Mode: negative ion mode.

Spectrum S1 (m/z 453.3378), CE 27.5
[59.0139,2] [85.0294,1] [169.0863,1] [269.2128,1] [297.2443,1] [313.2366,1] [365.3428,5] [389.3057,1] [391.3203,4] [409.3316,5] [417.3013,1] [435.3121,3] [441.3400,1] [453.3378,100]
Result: Tentative composition C30H45O3-.

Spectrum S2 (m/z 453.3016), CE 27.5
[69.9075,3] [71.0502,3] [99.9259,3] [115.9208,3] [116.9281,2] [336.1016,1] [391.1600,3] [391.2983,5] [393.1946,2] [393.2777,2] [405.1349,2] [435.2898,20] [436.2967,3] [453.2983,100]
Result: Low-mass fragments fit 71.0502 C4H7O-. No confident formula. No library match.

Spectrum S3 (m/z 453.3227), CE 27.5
[57.0346,3] [71.0503,100][C4H7O-] [99.0453,14][C5H7O2-] [143.0351,30][C6H7O4-] [267.2687,4] [409.3694,13]
Result: Tentative composition C26H45O6-.

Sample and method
Species named by the depositors: Ilex latifolia
Instrument: Q Exactive
Data set: Reference metabolome of Ilex latifolia, several tissues, redundant spectra removed
